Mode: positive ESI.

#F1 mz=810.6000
146.9822:69[C2H5NaO4P+] 184.0739:5 467.2545:4[C23H41NaO6P+] 605.5519:39[C39H73O4+] 627.5342:100 751.5271:65[C41H77NaO8P+ (loss of C3H9N)] 810.5999:43[C44H86NNaO8P+ (precursor)]
Result: Tentative composition C44H86NNaO8P+. This scan alone may not settle the call. Estimated probability 0.87. RT 1321 s.

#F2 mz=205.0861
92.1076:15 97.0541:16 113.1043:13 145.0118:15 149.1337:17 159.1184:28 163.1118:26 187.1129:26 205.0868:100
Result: Ion formula C12H13O3+; adduct and structure open. This scan alone may not settle the call. RT 1366 s.

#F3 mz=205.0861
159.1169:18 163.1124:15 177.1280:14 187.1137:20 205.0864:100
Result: Tentative composition C12H13O3+. This scan alone may not settle the call. RT 1315 s.

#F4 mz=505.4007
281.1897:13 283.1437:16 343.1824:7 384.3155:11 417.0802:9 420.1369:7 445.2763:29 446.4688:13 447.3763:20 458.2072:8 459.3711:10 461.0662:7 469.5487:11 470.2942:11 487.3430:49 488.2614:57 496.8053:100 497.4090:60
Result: Tentative composition C30H53N2O4+. This scan alone may not settle the call. Much of the strong signal is not assigned to this ion. RT 1359 s.

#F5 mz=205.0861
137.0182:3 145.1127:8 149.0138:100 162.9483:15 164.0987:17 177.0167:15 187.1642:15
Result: Tentative composition C12H13O3+. This scan alone may not settle the call. Much of the strong signal is not assigned to this ion. RT 1315 s.

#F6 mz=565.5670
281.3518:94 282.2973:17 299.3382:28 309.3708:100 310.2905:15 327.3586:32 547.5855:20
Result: Tentative composition C36H73N2O2+. This scan alone may not settle the call. Much of the strong signal is not assigned to this ion. RT 1362 s.

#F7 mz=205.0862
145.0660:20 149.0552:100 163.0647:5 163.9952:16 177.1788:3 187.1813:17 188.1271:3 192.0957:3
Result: Tentative composition C12H13O3+. This scan alone may not settle the call. Much of the strong signal is not assigned to this ion. RT 1290 s.

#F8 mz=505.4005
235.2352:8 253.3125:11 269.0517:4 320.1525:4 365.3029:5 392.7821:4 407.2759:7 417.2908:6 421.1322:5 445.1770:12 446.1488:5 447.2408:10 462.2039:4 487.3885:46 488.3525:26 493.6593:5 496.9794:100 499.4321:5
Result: Tentative composition C30H53N2O4+. This scan alone may not settle the call. RT 1390 s.

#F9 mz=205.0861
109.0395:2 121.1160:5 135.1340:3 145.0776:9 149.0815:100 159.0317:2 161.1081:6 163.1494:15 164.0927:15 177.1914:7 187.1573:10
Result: Tentative composition C12H13O3+. This scan alone may not settle the call. Much of the strong signal is not assigned to this ion. RT 1346 s.

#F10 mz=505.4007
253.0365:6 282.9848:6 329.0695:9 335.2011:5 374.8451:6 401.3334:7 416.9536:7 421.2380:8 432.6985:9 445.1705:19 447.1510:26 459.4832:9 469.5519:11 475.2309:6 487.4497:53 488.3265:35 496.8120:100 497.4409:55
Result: Tentative composition C30H53N2O4+. This scan alone may not settle the call. Much of the strong signal is not assigned to this ion. RT 1349 s.

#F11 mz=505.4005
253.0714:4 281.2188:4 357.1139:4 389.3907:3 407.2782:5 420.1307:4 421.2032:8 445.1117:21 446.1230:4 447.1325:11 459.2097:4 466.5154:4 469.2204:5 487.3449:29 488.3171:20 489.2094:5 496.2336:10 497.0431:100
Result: Tentative composition C30H53N2O4+. This scan alone may not settle the call. Much of the strong signal is not assigned to this ion. RT 1336 s.

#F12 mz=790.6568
184.0740:2 250.2539:11[C17H32N+] 252.2695:3 262.2539:100[C18H32N+] 264.2693:27[C18H34N+] 280.2645:11[C18H34NO+] 282.2802:3 610.5945:4 612.6094:5[C42H78NO+ (loss of C6H10O6)] 628.6051:4
Result: A weak lead: HexCer 42:3;O2, C48H89NO8, [M+H-H2O]+. Estimated probability 0.57. RT 1346 s.

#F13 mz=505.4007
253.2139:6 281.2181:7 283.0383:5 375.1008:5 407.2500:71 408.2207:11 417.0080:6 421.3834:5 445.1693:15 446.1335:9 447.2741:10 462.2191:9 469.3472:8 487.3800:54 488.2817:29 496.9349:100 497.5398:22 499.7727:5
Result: Tentative composition C30H53N2O4+. This scan alone may not settle the call. Much of the strong signal is not assigned to this ion. RT 1368 s.

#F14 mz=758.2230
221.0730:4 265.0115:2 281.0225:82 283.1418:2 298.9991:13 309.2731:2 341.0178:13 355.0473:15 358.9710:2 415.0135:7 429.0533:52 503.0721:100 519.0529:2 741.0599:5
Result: Reads as siloxane background ion. This scan alone may not settle the call. Estimated probability 0.93. RT 1360 s.

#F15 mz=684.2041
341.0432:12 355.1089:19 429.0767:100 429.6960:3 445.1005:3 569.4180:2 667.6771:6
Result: Reads as siloxane background ion. This scan alone may not settle the call. Estimated probability 0.93. RT 1304 s.

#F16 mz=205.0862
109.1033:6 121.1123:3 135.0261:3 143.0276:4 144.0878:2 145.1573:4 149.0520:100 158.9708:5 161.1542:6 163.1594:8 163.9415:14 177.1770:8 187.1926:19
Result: Tentative composition C12H13O3+. This scan alone may not settle the call. Much of the strong signal is not assigned to this ion. RT 1376 s.

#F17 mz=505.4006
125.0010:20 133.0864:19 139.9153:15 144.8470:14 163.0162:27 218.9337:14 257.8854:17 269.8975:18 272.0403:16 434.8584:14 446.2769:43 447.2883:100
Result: Reads as siloxane background ion. This scan alone may not settle the call. Estimated probability 0.93. RT 1317 s.

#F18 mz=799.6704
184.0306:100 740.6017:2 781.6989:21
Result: Likely formula C46H91N2O6P ([M+H]+, ion C46H92N2O6P+). This scan alone may not settle the call. Estimated probability 0.86. RT 1355 s.

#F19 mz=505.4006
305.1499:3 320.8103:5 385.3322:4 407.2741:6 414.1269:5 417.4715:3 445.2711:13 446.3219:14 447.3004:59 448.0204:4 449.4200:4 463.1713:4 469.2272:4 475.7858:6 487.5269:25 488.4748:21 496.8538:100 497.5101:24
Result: Tentative composition C30H53N2O4+. This scan alone may not settle the call. RT 1317 s.

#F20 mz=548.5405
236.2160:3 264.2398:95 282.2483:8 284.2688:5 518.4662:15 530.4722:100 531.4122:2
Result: Ion formula C36H70NO2+; adduct and structure open. This scan alone may not settle the call. Much of the strong signal is not assigned to this ion. RT 1339 s.

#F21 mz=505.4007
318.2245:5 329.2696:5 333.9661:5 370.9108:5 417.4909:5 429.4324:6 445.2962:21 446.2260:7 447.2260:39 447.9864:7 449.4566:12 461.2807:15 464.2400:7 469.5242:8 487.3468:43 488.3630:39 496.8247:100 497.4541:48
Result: Tentative composition C30H53N2O4+. This scan alone may not settle the call. Much of the strong signal is not assigned to this ion. RT 1308 s.

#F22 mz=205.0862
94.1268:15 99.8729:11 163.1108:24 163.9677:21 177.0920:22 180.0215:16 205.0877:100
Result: Tentative composition C12H13O3+. This scan alone may not settle the call. RT 1330 s.

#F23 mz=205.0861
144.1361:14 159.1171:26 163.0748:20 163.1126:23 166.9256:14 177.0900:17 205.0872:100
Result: Tentative composition C12H13O3+. This scan alone may not settle the call. RT 1345 s.

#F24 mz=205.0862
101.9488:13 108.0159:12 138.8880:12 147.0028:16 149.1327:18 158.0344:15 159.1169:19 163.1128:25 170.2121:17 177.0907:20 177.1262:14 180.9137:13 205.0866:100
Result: Ion formula C12H13O3+; adduct and structure open. This scan alone may not settle the call. RT 1376 s.

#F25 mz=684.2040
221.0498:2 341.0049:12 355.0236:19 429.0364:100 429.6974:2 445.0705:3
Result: Reads as siloxane background ion. This scan alone may not settle the call. Estimated probability 0.93. RT 1296 s.

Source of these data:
MS platform: LTQ Velos ETD
Run type: pooled QC
Method: LC-MS/MS lipidomics, positive mode
Dataset: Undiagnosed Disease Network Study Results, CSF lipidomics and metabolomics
Tags: metabolomics, lipidomics, rare disease, cerebrospinal fluid, undiagnosed diseases
MassIVE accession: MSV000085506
